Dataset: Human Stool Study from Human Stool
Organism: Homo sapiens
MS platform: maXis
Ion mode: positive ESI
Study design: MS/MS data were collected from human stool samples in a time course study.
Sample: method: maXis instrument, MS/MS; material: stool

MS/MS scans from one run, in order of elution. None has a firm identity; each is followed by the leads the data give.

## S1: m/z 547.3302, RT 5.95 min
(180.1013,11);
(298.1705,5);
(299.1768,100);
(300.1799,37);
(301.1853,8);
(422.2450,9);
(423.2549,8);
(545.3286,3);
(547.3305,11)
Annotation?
Ion C32H43N4O4+, likely [M+H]+ of C32H42N4O4; structure open. Estimated probability 0.77.
Peak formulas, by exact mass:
- 423.2549 C27H35O4+

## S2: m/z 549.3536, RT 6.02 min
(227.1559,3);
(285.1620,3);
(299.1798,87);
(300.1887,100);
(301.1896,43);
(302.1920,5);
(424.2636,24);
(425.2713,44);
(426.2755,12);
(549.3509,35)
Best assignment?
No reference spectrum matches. Formula candidates: C30H49N2O7+ (92% of fragment height).

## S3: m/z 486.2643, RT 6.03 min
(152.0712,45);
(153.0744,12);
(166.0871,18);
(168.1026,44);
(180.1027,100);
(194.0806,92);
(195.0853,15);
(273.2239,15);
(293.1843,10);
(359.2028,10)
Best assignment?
Tentative composition C26H36N3O6+. This scan alone may not settle the call. Estimated probability 0.68.
Peak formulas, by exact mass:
- 359.2028 C25H27O2+
- 293.1843 C16H25N2O3+
- 273.2239 C19H29O+
- 194.0806 C10H12NO3+
- 168.1026 C9H14NO2+
- 166.0871 C9H12NO2+
- 152.0712 C8H10NO2+

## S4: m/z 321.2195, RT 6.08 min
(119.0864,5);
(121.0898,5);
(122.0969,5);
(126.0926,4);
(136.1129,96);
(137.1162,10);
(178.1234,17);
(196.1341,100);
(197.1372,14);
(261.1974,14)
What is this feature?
Tentative composition C18H29N2O3+. Estimated probability 0.81.
Peak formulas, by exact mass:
- 261.1974 C16H25N2O+ (C2H4O2 lost)
- 196.1341 C11H18NO2+
- 178.1234 C11H16NO+
- 136.1129 C9H14N+
- 126.0926 C7H12NO+
- 122.0969 C8H12N+
- 119.0864 C9H11+

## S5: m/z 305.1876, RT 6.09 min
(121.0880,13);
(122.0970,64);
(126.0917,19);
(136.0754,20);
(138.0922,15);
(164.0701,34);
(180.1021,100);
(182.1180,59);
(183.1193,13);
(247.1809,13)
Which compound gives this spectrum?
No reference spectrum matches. Formula candidates: C17H25N2O3+ (85% of fragment height). Fragments with one fitting formula: 122.0970 C8H12N+.

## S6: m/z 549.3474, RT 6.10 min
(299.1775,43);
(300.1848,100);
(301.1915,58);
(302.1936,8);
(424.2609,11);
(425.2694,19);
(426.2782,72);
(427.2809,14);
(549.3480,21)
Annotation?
Ion C32H45N4O4+, likely [M+H]+ of C32H44N4O4; structure open. Likely class: Tetrapyrroles and derivatives. This scan alone may not settle the call. Estimated probability 0.87.
Peak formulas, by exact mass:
- 549.3480 C32H45N4O4+ precursor
- 425.2694 C27H37O4+
- 301.1915 C18H25N2O2+

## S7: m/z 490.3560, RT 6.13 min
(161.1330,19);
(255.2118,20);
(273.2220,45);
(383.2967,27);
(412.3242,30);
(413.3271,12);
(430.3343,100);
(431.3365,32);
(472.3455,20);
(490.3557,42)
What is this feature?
Tentative composition C29H48NO5+. This scan alone may not settle the call. Estimated probability 0.78.
Peak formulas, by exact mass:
- 490.3557 C29H48NO5+ precursor
- 472.3455 C29H46NO4+ (H2O lost)
- 430.3343 C27H44NO3+ (C2H4O2 lost)
- 412.3242 C27H42NO2+ (C2H6O3 lost)
- 383.2967 C26H39O2+
- 273.2220 C19H29O+
- 255.2118 C19H27+
- 161.1330 C12H17+

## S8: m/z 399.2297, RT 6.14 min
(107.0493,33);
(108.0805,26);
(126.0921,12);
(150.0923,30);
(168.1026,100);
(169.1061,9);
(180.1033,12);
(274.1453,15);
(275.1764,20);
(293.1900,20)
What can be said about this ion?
Ion C23H31N2O4+, likely [M+H]+ of C23H30N2O4; structure open. Estimated probability 0.80.
Peak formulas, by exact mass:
- 293.1900 C21H25O+
- 274.1453 C16H20NO3+
- 168.1026 C9H14NO2+
- 150.0923 C9H12NO+
- 126.0921 C7H12NO+
- 108.0805 C7H10N+
- 107.0493 C7H7O+

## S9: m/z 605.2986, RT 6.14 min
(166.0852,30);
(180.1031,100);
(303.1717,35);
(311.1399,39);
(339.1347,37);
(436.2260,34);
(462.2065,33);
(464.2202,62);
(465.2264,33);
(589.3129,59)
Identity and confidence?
Tentative composition C33H41N4O7+. Another ion of the same compound would help confirm this. Estimated probability 0.54.
Peak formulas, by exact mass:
- 465.2264 C28H33O6+
- 166.0852 C9H12NO2+

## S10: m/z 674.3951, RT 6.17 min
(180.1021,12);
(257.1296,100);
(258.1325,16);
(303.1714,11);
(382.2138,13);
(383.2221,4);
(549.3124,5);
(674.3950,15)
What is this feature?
Ion C38H52N5O6+, likely [M+H]+ of C38H51N5O6; structure open. Estimated probability 0.71.

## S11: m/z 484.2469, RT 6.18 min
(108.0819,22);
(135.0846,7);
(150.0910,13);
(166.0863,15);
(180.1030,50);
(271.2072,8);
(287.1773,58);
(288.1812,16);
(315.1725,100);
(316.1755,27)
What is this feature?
Ion C26H34N3O6+, likely [M+H]+ of C26H33N3O6; structure open. Estimated probability 0.73.
Peak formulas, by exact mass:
- 271.2072 C19H27O+
- 166.0863 C9H12NO2+
- 150.0910 C9H12NO+
- 108.0819 C7H10N+

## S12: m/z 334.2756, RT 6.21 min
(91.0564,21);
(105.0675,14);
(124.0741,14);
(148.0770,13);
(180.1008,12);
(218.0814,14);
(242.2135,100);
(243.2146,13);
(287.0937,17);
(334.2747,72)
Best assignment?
Ion C21H36NO2+, likely [M+H]+ of C21H35NO2; structure open. This scan alone may not settle the call. Estimated probability 0.74.
Peak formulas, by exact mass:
- 334.2747 C21H36NO2+ precursor
- 242.2135 C14H28NO2+ (C7H8 lost)
- 148.0770 C9H10NO+
- 124.0741 C7H10NO+

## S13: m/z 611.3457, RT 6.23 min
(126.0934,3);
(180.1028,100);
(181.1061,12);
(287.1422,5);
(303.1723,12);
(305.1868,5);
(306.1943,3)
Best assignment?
Tentative composition C33H47N4O7+. Likely class: Tetrapyrroles and derivatives. Estimated probability 0.88.

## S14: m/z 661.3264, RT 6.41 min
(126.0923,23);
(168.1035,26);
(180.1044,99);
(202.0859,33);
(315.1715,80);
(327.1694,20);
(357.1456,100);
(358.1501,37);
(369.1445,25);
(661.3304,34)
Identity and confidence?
Ion C34H46N4NaO8+, likely [M+Na]+ of C34H46N4O8; structure open. Likely class: Tetrapyrroles and derivatives. This scan alone may not settle the call. Estimated probability 0.73.
Peak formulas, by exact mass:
- 168.1035 C9H14NO2+
- 126.0923 C7H12NO+

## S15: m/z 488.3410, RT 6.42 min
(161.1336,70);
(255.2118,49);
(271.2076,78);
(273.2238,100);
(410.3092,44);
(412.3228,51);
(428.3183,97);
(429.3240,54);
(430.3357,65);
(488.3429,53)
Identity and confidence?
[M+H]+ of C29H45NO5; a weak lead is CC(=O)OC1CCC2(C)C(CCC3C2CCC2(C)C3CC3OC4(OCC(C)CC4=NO)C(C)C32)C1 or something close to it. Likely class: Steroids and steroid derivatives. Estimated probability 0.51.
Ranked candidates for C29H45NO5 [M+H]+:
- 16% CC(=O)OC1CCC2(C)C(CCC3C2CCC2(C)C3CC3OC4(OCC(C)CC4=NO)C(C)C32)C1
- 4% CC(=O)OC1CCC2(C)C(CCC3C2CCC2(C)C3CC3OC4(CC(C)CO4)C(=NO)C(C)C32)C1
- 80% something else
Peak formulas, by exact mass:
- 488.3429 C29H46NO5+ precursor
- 430.3357 C27H44NO3+ (C2H2O2 lost)
- 428.3183 C27H42NO3+ (C2H4O2 lost)
- 412.3228 C27H42NO2+ (C2H4O3 lost)
- 410.3092 C27H40NO2+ (C2H6O3 lost)
- 273.2238 C19H29O+
- 271.2076 C19H27O+
- 255.2118 C19H27+
- 161.1336 C12H17+

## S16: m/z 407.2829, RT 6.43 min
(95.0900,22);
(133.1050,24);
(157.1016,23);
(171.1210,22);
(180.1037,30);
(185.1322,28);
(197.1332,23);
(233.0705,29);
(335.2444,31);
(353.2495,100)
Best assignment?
Tentative composition C24H39O5+. Much of the strong signal is not assigned to this ion.

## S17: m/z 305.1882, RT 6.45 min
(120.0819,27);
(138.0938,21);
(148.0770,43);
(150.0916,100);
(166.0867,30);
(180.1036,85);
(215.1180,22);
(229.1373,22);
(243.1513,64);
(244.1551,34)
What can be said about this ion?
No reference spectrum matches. No formula scored well.

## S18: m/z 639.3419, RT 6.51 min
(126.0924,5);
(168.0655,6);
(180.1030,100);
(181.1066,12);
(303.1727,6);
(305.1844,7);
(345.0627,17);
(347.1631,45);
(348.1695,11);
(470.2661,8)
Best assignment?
Tentative composition C34H47N4O8+. This scan alone may not settle the call. Estimated probability 0.72.
Peak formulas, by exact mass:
- 168.0655 C8H10NO3+
- 126.0924 C7H12NO+

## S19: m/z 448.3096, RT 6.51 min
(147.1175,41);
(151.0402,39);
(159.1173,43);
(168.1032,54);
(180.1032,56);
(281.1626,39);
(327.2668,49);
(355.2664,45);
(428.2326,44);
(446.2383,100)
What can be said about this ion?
Tentative composition C26H42NO5+. This scan alone may not settle the call. Estimated probability 0.85.
Peak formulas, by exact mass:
- 355.2664 C24H35O2+ (C2H7NO3 lost)
- 327.2668 C23H35O+
- 168.1032 C9H14NO2+
- 159.1173 C12H15+
- 151.0402 C8H7O3+
- 147.1175 C11H15+

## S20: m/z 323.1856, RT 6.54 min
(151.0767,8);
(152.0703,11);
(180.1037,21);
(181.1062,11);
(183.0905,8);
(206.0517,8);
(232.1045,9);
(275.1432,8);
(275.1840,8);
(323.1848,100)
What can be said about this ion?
Tentative composition C18H27O5+. This spectrum alone may not be enough to confirm it.

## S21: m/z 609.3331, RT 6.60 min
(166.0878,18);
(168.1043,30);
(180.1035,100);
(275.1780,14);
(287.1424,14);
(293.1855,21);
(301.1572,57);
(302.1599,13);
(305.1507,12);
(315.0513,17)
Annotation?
Ion C33H45N4O7+, likely [M+H]+ of C33H44N4O7; structure open. Likely class: Tetrapyrroles and derivatives. This scan alone may not settle the call. Estimated probability 0.90.
Peak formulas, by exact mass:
- 166.0878 C9H12NO2+

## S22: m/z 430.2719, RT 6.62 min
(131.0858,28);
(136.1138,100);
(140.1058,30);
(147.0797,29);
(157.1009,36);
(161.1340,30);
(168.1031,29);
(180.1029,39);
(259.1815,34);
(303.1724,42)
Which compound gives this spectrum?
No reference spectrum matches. No formula scored well. Fragments with one fitting formula: 136.1138 C9H14N+.

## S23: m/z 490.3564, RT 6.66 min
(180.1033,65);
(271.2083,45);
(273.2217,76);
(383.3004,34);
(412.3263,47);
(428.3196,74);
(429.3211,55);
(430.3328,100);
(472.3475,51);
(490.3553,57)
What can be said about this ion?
Tentative composition C29H48NO5+. This scan alone may not settle the call. Estimated probability 0.84.
Peak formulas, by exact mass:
- 490.3553 C29H48NO5+ precursor
- 472.3475 C29H46NO4+ (H2O lost)
- 430.3328 C27H44NO3+ (C2H4O2 lost)
- 428.3196 C27H42NO3+ (C2H6O2 lost)
- 273.2217 C19H29O+
- 271.2083 C19H27O+

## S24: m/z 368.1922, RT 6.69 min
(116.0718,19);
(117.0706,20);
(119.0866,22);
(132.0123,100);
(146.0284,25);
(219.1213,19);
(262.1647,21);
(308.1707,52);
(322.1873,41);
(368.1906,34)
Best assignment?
Ion C19H30NO4S+, likely [M+H]+ of C19H29NO4S; structure open. Estimated probability 0.88.
Peak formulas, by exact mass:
- 368.1906 C19H30NO4S+ precursor
- 322.1873 C18H28NO2S+ (CH2O2 lost)
- 308.1707 C17H26NO2S+ (C2H4O2 lost)
- 262.1647 C16H24NS+
- 219.1213 C14H19S+
- 146.0284 C5H8NO2S+
- 132.0123 C4H6NO2S+
- 119.0866 C9H11+
- 117.0706 C9H9+
- 116.0718 C5H10NO2+

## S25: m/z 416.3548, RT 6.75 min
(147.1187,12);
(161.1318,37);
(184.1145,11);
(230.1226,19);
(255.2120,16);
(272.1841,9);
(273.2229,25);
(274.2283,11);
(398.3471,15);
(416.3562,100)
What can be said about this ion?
Tentatively Tomatidine, CC1CCC2(NC1)OC1CC3C4CCC5CC(O)CCC5(C)C4CCC3(C)C1C2C (C27H45NO2, [M+H]+).

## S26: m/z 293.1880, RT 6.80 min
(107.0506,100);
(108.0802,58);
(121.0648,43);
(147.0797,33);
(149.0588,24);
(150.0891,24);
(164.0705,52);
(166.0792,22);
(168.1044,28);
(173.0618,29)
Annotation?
Tentative composition C16H25N2O3+. This scan alone may not settle the call. Estimated probability 0.61.
Peak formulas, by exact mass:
- 164.0705 C9H10NO2+
- 149.0588 C9H9O2+
- 147.0797 C10H11O+
- 121.0648 C8H9O+
- 108.0802 C7H10N+
- 107.0506 C7H7O+

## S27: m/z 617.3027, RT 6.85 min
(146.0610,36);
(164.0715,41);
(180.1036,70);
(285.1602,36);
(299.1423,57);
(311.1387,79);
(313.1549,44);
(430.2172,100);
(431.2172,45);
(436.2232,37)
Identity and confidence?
Ion C34H41N4O7+, likely [M+H]+ of C34H40N4O7; structure open. This scan alone may not settle the call. Estimated probability 0.77.
Peak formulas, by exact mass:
- 313.1549 C18H21N2O3+
- 285.1602 C17H21N2O2+
- 164.0715 C9H10NO2+
- 146.0610 C9H8NO+

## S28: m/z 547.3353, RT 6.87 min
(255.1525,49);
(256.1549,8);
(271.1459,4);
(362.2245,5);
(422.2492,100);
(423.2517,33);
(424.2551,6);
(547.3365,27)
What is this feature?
Ion C32H43N4O4+, likely [M+H]+ of C32H42N4O4; structure open. Likely class: Tetrapyrroles and derivatives. Estimated probability 0.80.
Peak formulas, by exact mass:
- 422.2492 C30H32NO+
- 362.2245 C23H28N3O+

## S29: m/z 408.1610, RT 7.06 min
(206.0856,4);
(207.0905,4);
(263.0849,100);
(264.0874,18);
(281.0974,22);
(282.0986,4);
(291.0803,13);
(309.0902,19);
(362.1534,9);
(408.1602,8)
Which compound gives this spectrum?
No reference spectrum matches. Formula candidates: C19H26N3O5S+ (94% of fragment height).

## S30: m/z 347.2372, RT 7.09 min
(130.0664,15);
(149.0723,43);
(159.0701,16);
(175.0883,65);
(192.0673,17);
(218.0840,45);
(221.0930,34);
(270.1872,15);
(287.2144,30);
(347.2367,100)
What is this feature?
Ion C20H31N2O3+, likely [M+H]+ of C20H30N2O3; structure open. Estimated probability 0.89.
Peak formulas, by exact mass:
- 347.2367 C20H31N2O3+ precursor
- 287.2144 C18H27N2O+ (C2H4O2 lost)
- 270.1872 C18H24NO+ (C2H7NO2 lost)
- 221.0930 C11H13N2O3+
- 192.0673 C10H10NO3+
- 175.0883 C10H11N2O+
- 149.0723 C8H9N2O+
- 130.0664 C9H8N+

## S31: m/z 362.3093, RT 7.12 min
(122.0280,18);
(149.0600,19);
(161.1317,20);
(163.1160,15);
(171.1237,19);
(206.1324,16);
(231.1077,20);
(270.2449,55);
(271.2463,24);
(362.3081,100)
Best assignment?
Tentative composition C23H40NO2+. This scan alone may not settle the call. Much of the strong signal is not assigned to this ion.

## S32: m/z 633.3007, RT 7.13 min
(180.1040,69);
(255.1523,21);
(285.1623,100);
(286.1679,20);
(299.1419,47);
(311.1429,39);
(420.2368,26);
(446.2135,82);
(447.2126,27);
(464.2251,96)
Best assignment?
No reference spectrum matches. Formula candidates: C32H45N2O11+ (96% of fragment height).

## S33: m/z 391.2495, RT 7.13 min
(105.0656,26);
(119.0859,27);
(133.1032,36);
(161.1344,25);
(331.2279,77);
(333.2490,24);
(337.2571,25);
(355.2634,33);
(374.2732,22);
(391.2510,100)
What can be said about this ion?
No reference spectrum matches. No formula scored well. Losses from the precursor: C2H4O2 to 331.2279.

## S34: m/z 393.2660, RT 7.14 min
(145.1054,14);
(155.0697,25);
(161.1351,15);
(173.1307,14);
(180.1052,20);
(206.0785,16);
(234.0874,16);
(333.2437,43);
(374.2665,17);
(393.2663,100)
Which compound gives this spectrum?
Tentative composition C23H37O5+. This scan alone may not settle the call. Much of the strong signal is not assigned to this ion.
